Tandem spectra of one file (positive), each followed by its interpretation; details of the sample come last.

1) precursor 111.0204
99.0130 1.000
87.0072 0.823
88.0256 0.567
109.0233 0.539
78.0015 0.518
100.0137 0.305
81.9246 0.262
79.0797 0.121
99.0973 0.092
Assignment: Ion formula probably C2H8O3P+. Some main peaks are unassigned, so the spectrum may be mixed. It comes off at 0.8 min.

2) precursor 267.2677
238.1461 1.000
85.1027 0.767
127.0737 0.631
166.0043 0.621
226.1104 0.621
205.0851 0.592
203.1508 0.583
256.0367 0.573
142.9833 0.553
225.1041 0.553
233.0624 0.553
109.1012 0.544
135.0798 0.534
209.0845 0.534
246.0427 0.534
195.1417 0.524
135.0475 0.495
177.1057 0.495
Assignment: Ion formula probably C18H35O+. This scan alone may not settle the call. Some main peaks are unassigned, so the spectrum may be mixed. It comes off at 2.3 min.

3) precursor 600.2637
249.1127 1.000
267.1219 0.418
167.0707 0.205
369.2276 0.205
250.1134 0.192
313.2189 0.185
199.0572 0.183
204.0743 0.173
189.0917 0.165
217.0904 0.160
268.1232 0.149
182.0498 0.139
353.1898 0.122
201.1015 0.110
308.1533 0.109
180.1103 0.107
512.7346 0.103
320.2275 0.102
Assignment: [M+NH4]+ of C28H38O13; a weak lead is Lyoniresinol 9'-glucoside, COc1cc(C2c3c(cc(OC)c(O)c3OC)CC(CO)C2COC2OC(CO)C(O)C(O)C2O)cc(OC)c1O or something close to it. This scan alone may not settle the call. It comes off at 3.1 min.
Structure candidates for C28H38O13 [M+NH4]+, most likely first: 0.31 Lyoniresinol 9'-glucoside, COc1cc(C2c3c(cc(OC)c(O)c3OC)CC(CO)C2COC2OC(CO)C(O)C(O)C2O)cc(OC)c1O; 0.09 Lyoniresinol 9-glucoside, COc1cc(C2c3c(cc(OC)c(O)c3OC)CC(COC3OC(CO)C(O)C(O)C3O)C2CO)cc(OC)c1O; 0.60 not listed
Peak assignments: 167.0707 C9H11O3+; 189.0917 C12H13O2+; 249.1127 C14H17O4+; 267.1219 C14H19O5+; 369.2276 C20H33O6+

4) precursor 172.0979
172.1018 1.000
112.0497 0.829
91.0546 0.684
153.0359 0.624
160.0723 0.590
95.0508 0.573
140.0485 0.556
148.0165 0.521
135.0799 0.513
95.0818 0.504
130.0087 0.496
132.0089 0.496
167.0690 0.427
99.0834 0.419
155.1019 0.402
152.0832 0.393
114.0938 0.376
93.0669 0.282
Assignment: No confident formula. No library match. It comes off at 4.5 min.

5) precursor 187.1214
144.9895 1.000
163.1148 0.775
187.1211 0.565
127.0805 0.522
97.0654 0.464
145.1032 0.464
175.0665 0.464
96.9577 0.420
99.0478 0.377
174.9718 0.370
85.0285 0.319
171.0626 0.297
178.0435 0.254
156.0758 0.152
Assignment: No confident formula. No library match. It comes off at 4.5 min.

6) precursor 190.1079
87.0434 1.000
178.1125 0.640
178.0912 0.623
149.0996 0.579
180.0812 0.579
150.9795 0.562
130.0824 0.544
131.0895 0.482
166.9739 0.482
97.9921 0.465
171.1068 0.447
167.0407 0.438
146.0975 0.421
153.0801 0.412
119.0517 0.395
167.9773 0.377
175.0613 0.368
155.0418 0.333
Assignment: Ion formula probably C8H16NO4+. This scan alone may not settle the call. Some main peaks are unassigned, so the spectrum may be mixed. It comes off at 5.0 min.

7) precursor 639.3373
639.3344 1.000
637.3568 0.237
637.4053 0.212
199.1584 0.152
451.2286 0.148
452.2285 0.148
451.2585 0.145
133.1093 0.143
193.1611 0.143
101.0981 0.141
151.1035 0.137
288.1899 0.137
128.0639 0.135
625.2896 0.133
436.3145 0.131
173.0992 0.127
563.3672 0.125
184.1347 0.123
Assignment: Composition C31H52NaO12+; not identified further. Another ion of the same compound would help confirm this. Some main peaks are unassigned, so the spectrum may be mixed. It comes off at 5.7 min.

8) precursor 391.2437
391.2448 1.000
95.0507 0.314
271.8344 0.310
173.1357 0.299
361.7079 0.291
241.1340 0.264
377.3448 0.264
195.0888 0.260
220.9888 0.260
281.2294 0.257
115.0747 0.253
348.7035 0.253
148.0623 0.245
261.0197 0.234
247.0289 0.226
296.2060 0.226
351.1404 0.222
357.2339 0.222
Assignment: Composition C21H36NaO5+; not identified further. Another ion of the same compound would help confirm this. Some main peaks are unassigned, so the spectrum may be mixed. It comes off at 6.0 min.

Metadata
Species: Homo sapiens
Acquired on: maXis
Preparation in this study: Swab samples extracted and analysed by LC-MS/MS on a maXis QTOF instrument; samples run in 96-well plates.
Run details: material: skin of right hand
Data set: Amazon skin and environmental samples
